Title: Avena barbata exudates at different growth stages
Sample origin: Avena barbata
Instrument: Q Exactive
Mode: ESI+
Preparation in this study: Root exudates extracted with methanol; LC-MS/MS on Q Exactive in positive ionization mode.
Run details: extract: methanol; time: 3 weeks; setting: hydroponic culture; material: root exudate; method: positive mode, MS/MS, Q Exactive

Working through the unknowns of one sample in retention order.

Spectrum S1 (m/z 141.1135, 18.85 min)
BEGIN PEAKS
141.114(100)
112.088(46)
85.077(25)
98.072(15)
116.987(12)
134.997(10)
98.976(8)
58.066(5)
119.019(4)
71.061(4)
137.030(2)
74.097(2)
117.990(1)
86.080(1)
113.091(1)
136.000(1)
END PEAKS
Low-mass fragments fit 85.077 C4H9N2+, 71.061 C3H7N2+. No formula scored well. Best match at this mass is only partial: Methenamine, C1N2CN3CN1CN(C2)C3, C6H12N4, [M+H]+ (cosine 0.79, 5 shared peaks).

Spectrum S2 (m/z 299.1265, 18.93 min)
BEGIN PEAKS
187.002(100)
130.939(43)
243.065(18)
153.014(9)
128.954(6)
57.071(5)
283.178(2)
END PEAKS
No formula scored well. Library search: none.

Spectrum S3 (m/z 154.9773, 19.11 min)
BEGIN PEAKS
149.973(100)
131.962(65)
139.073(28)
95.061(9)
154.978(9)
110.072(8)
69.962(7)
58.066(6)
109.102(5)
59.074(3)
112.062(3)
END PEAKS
No formula scored well. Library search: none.

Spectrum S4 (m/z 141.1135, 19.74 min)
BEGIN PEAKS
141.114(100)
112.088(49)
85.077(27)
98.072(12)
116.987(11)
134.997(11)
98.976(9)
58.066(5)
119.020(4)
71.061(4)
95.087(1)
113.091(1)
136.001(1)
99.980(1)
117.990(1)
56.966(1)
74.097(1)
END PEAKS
Low-mass fragments fit 85.077 C4H9N2+, 71.061 C3H7N2+. No formula scored well. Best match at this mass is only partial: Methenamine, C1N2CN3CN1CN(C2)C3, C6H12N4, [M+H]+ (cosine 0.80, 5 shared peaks).

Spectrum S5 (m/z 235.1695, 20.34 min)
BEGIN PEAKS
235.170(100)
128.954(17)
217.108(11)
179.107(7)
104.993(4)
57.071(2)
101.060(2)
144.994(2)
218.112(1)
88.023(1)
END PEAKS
Low-mass fragments fit 101.060 C5H9O2+. No formula scored well. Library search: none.

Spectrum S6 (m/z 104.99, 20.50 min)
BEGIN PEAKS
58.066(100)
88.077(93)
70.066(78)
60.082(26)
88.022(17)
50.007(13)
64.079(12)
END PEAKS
No formula scored well. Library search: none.

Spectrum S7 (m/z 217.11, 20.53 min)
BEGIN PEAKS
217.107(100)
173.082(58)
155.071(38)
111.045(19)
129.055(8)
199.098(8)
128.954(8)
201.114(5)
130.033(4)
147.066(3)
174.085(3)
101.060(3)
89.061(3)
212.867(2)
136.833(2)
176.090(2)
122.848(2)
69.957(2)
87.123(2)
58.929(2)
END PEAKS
No formula scored well. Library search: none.

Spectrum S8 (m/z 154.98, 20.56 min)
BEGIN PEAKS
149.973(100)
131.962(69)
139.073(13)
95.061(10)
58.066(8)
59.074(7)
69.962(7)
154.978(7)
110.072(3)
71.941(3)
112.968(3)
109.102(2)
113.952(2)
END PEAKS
Reads as inorganic or metal-containing ion.

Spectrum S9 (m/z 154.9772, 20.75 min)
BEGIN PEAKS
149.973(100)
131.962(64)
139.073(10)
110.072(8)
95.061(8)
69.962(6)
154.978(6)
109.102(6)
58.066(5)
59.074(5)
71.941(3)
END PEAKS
No formula scored well. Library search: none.

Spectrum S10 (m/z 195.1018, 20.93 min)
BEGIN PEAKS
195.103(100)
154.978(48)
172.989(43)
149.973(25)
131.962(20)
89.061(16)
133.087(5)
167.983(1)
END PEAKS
Low-mass fragments fit 89.061 C4H9O2+. Commonly read as 89.061 (polyethylene glycol unit), though other structures fit. No formula scored well. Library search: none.

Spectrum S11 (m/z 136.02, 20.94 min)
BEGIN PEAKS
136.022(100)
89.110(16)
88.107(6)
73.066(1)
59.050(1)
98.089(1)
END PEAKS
Low-mass fragments fit 59.050 C3H7O+. No formula scored well. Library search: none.

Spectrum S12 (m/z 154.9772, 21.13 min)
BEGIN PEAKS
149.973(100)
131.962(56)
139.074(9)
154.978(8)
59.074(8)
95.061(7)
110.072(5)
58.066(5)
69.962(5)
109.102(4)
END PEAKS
No formula scored well. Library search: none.

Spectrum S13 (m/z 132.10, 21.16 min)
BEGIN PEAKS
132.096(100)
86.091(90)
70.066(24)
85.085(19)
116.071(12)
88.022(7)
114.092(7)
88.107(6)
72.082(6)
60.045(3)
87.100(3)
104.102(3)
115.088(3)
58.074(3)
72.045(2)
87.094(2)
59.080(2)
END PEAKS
No formula scored well. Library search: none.

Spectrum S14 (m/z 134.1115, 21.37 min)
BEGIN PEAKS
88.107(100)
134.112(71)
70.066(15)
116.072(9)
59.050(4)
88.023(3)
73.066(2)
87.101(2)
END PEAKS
No formula scored well. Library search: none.

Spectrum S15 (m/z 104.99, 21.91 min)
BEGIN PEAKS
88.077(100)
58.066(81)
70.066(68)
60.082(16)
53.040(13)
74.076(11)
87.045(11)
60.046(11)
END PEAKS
No formula scored well. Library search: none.

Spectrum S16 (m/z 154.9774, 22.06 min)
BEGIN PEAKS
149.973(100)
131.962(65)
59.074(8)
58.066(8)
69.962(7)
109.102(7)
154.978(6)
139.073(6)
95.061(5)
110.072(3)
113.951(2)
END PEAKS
No formula scored well. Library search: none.
